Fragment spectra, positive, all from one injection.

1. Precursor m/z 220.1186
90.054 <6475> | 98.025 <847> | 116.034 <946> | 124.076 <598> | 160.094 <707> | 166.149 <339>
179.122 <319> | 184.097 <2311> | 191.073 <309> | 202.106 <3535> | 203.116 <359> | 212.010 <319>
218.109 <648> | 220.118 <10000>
[M+H]+ of C9H17NO5, probably pantothenic acid, CC(C)(CO)C(O)C(=O)NCCC(=O)O. This scan alone may not settle the call. Retention 42 s.
Chance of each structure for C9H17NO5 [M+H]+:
pantothenic acid, CC(C)(CO)C(O)C(=O)NCCC(=O)O, p=0.81
other, p=0.19
Annotated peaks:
90.054 = C3H8NO2+
116.034 = C4H6NO3+ from *C(=O)NCCC(=O)O
124.076 = C7H10NO+ (C2H8O4 lost)
184.097 = C9H14NO3+ (2 H2O lost)
220.118 = C9H18NO5+ precursor

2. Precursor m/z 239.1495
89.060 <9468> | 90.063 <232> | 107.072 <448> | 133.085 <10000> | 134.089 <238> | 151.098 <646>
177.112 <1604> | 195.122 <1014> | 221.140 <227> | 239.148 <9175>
[M+H]+ of C10H22O6, probably pentaethylene glycol, OCCOCCOCCOCCOCCO. Class: Organooxygen compounds. Retention 84 s.
Chance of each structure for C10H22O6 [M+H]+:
pentaethylene glycol, OCCOCCOCCOCCOCCO, p=0.75
other, p=0.25
Annotated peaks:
89.060 = C4H9O2+ from *CCOCCO
177.112 = C8H17O4+ from *CCOCCOCCOCCO
195.122 = C8H19O5+ (C2H4O lost)
239.148 = C10H23O6+ precursor

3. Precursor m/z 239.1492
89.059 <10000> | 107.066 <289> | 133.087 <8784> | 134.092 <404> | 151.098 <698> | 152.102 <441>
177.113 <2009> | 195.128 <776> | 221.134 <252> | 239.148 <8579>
[M+H]+ of C10H22O6; best candidate, uncertain: pentaethylene glycol, OCCOCCOCCOCCOCCO. This scan alone may not settle the call. Retention 85 s.
Chance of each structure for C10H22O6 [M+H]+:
pentaethylene glycol, OCCOCCOCCOCCOCCO, p=0.53
2-[2-[1-[2-(2-hydroxyethoxy)ethoxy]ethoxy]ethoxy]ethanol, CC(OCCOCCO)OCCOCCO, p=0.03
other, p=0.44
Annotated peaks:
89.059 = C4H9O2+
239.148 = C10H23O6+ precursor

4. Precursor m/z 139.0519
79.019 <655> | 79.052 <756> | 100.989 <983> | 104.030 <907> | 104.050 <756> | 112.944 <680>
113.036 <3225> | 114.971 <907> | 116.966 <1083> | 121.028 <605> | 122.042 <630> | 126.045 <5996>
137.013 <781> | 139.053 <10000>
Ion C4H12O3P+, likely [M+H]+ of C4H11O3P; structure open. This scan alone may not settle the call. Retention 85 s.
Chance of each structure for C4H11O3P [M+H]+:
methyl(propan-2-yloxy)phosphinic acid, CC(C)OP(C)(=O)O, p=0.11
other, p=0.89
Annotated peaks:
113.036 = C2H10O3P+ (C2H2 lost)
139.053 = C4H12O3P+ precursor

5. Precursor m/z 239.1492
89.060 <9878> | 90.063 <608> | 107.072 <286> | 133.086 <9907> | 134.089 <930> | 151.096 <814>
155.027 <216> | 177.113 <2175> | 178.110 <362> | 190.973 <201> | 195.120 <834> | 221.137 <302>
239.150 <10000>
[M+H]+ of C10H22O6; best candidate, uncertain: pentaethylene glycol, OCCOCCOCCOCCOCCO. This scan alone may not settle the call. Retention 86 s.
Chance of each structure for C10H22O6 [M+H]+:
pentaethylene glycol, OCCOCCOCCOCCOCCO, p=0.53
2-[2-[1-[2-(2-hydroxyethoxy)ethoxy]ethoxy]ethoxy]ethanol, CC(OCCOCCO)OCCOCCO, p=0.03
other, p=0.44
Annotated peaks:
89.060 = C4H9O2+
177.113 = C8H17O4+ (C2H6O2 lost)
239.150 = C10H23O6+ precursor

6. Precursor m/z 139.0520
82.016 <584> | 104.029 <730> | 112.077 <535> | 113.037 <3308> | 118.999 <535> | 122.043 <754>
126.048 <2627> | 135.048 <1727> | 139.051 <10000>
The ion is C4H12O3P+. This scan alone may not settle the call. Retention 86 s.

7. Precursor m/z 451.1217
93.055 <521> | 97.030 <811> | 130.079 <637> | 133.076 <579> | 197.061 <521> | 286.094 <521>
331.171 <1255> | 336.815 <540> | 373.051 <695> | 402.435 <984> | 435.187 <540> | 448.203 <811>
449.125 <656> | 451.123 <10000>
Low-mass fragments fit 93.055 C3H9O3+. No formula scored well. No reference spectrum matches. Retention 120 s.

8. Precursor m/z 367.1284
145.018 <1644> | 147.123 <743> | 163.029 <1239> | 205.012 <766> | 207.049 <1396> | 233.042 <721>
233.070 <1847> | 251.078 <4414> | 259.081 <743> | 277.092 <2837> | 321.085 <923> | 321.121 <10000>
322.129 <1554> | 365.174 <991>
Tentative composition C20H19N2O5+. This scan alone may not settle the call. Retention 121 s.

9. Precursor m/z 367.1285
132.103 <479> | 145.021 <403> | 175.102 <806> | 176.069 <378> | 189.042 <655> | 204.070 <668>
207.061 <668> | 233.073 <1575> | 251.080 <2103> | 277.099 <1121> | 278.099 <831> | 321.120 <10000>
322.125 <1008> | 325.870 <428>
Tentative composition C20H19N2O5+. This scan alone may not settle the call. Retention 121 s.

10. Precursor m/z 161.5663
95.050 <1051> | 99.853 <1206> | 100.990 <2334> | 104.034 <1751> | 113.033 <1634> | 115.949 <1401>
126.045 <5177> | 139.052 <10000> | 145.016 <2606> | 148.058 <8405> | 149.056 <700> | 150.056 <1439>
No formula scored well. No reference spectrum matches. Retention 121 s.

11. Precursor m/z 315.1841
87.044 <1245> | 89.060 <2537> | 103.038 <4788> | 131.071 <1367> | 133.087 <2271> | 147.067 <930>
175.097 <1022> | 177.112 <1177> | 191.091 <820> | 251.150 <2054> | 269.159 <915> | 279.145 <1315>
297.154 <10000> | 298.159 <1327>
Probably not a sample metabolite as such: magnesium adduct ion, MgC15H31O3S+. Retention 123 s.

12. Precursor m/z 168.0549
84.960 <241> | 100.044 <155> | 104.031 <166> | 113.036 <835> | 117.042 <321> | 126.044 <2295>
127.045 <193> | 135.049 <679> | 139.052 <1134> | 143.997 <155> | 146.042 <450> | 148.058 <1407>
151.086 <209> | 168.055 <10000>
Precursor loses C2H2O to 126.044. No formula scored well. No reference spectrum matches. Retention 124 s.

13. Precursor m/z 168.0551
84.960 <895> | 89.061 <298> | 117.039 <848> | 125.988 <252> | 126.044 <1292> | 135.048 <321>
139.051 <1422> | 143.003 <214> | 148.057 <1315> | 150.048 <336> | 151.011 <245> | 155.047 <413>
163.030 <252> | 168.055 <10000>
Precursor loses C2H2O to 126.044. No formula scored well. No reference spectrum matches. Retention 124 s.

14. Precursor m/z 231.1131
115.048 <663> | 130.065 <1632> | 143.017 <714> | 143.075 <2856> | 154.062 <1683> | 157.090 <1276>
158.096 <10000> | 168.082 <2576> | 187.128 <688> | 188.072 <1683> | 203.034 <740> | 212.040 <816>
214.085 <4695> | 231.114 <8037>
Low-mass fragments fit 158.096 C11H12N+, 130.065 C9H8N+. Commonly read as 130.065 (indole methylene), though other structures fit. No formula scored well. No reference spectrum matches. Retention 125 s.

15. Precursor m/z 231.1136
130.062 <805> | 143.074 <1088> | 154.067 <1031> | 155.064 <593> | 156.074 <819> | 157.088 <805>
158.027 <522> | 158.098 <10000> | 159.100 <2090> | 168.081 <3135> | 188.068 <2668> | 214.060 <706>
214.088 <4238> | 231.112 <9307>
The ion is C13H15N2O2+. This scan alone may not settle the call. Retention 126 s.

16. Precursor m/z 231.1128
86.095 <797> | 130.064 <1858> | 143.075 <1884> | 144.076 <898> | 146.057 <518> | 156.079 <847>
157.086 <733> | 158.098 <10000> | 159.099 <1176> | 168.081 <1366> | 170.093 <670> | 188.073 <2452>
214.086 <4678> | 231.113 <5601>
[M+H]+ of C13H14N2O2, probably Tetrahydroharman-3-carboxylic acid, CC1NC(C(=O)O)Cc2c1[nH]c1ccccc21. This scan alone may not settle the call. Retention 127 s.
Chance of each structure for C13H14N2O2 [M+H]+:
Tetrahydroharman-3-carboxylic acid, CC1NC(C(=O)O)Cc2c1[nH]c1ccccc21, p=0.80
other, p=0.20
Annotated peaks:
158.098 = C11H12N+ (C2H3NO2 lost)
168.081 = C12H10N+ (CH5NO2 lost)
214.086 = C13H12NO2+ (NH3 lost)
231.113 = C13H15N2O2+ precursor

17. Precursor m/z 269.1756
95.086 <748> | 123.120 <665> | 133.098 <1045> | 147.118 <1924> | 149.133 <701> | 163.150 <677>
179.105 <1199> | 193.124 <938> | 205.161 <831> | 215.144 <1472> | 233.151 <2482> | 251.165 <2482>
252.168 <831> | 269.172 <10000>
Precursor loses H2O to 251.165, 3 H2O to 215.144. Low-mass fragments fit 149.133 C11H17+, 95.086 C7H11+. No formula scored well. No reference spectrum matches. Retention 140 s.

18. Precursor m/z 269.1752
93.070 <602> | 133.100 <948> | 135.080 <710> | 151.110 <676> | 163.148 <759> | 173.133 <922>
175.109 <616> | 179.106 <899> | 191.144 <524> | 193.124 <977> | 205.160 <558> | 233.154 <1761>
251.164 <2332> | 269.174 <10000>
Ion C15H25O4+, likely [M+H]+ of C15H24O4; structure open. Retention 141 s.
Chance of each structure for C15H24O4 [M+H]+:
Deoxydihydro-artemisinin, CC1CCC2C(C)C(O)OC3OC4(C)CCC1C32O4, p=0.10
CC1CCC2C(C)COC3OC4(C)CCC1C32OO4, p=0.03
other, p=0.87
Annotated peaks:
93.070 = C7H9+
135.080 = C9H11O+
163.148 = C12H19+
173.133 = C13H17+ (C2H8O4 lost)
191.144 = C13H19O+ (C2H6O3 lost)
233.154 = C15H21O2+ (2 H2O lost)
251.164 = C15H23O3+ (H2O lost)
269.174 = C15H25O4+ precursor

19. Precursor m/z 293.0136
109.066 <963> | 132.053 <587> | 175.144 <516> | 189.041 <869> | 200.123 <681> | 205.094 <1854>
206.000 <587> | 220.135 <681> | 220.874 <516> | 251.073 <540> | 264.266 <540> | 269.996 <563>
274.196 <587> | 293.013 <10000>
Tentative composition C9H10N4NaO2S2+. This scan alone may not settle the call. Retention 143 s.

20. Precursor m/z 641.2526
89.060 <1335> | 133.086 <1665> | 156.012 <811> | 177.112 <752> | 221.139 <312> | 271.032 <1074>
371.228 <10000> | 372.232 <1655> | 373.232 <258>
Low-mass fragments fit 89.060 C4H9O2+. No formula scored well. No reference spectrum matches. Retention 145 s.

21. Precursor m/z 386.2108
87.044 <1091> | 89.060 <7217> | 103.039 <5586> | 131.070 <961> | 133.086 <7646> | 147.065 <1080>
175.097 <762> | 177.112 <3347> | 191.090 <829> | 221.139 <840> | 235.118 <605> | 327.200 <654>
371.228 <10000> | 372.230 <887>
Probably not a sample metabolite as such: magnesium adduct ion, MgC13H34N2O9+. Retention 146 s.

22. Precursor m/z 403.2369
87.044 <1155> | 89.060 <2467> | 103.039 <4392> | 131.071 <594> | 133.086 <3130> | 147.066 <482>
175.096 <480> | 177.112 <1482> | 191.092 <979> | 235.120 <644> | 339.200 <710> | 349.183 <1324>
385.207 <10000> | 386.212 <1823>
Probably not a sample metabolite as such: magnesium adduct ion, MgC14H36N4O6Na+. Retention 147 s.

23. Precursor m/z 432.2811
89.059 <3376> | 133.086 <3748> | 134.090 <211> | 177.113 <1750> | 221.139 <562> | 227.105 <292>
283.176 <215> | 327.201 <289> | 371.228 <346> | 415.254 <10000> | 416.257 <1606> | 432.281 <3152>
[M+NH4]+ of C18H38O10, probably Nonaethylene glycol, OCCOCCOCCOCCOCCOCCOCCOCCOCCO. Retention 151 s.
Chance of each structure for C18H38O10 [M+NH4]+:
Nonaethylene glycol, OCCOCCOCCOCCOCCOCCOCCOCCOCCO, p=0.87
other, p=0.13
Annotated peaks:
89.059 = C4H9O2+ from *CCOCCO
177.113 = C8H17O4+ from *CCOCCOCCOCCO
221.139 = C10H21O5+ from *CCOCCOCCOCCOCCO
415.254 = C18H39O10+ (NH3 lost)
432.281 = C18H42NO10+ precursor

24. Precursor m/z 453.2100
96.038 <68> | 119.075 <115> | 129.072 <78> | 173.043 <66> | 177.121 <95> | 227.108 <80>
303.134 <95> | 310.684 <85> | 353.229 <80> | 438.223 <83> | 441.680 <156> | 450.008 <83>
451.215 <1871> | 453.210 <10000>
The ion is C18H38KO10+. This ion alone may not settle the call. Retention 151 s.

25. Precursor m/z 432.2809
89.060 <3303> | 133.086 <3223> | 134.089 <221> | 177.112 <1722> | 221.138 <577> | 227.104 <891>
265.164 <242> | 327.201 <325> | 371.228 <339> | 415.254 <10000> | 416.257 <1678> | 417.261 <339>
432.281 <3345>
[M+NH4]+ of C18H38O10, probably Nonaethylene glycol, OCCOCCOCCOCCOCCOCCOCCOCCOCCO. Class: Organooxygen compounds. Retention 152 s.
Chance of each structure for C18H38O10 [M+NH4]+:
Nonaethylene glycol, OCCOCCOCCOCCOCCOCCOCCOCCOCCO, p=0.87
other, p=0.13
Annotated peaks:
89.060 = C4H9O2+ from *CCOCCO
177.112 = C8H17O4+ from *CCOCCOCCOCCO
221.138 = C10H21O5+ from *CCOCCOCCOCCOCCO
415.254 = C18H39O10+ (NH3 lost)
432.281 = C18H42NO10+ precursor

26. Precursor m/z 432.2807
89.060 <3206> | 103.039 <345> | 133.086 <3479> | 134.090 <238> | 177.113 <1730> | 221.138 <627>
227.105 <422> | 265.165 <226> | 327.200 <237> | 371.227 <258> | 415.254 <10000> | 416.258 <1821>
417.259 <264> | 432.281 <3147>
[M+NH4]+ of C18H38O10, probably Nonaethylene glycol, OCCOCCOCCOCCOCCOCCOCCOCCOCCO. Retention 153 s.
Chance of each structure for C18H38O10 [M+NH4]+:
Nonaethylene glycol, OCCOCCOCCOCCOCCOCCOCCOCCOCCO, p=0.87
other, p=0.13
Annotated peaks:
89.060 = C4H9O2+ from *CCOCCO
177.113 = C8H17O4+ from *CCOCCOCCOCCO
221.138 = C10H21O5+ from *CCOCCOCCOCCOCCO
415.254 = C18H39O10+ (NH3 lost)
432.281 = C18H42NO10+ precursor

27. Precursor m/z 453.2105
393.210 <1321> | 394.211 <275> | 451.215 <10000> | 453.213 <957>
The ion is C18H38KO10+. This ion alone may not settle the call. Much of the strong signal is not assigned to this ion. Retention 153 s.

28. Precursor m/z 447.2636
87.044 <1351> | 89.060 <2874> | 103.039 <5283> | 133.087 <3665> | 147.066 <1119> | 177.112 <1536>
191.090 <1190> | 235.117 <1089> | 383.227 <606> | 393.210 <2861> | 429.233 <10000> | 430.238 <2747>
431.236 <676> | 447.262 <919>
Low-mass fragments fit 147.066 C6H11O4+, 103.039 C4H7O3+, 89.060 C4H9O2+, 87.044 C4H7O2+. Commonly read as 89.060 (polyethylene glycol unit), though other structures fit. No formula scored well. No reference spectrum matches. Retention 154 s.

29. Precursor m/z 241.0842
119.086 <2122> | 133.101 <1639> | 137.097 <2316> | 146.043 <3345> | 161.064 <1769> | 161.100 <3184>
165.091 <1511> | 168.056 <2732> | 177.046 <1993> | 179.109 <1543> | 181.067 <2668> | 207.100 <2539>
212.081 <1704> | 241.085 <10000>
Low-mass fragments fit 119.086 C9H11+. No formula scored well. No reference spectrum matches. Retention 156 s.

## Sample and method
Species: Homo sapiens
Instrument: maXis impact HD
Study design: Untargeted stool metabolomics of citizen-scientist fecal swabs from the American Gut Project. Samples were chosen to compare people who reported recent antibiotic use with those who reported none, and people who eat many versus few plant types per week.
Extract: 90% ethanol-water
Material: stool (fecal swab)
Method: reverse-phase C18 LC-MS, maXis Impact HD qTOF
Dataset: American Gut Phase 1 - Metabolomics
Accession: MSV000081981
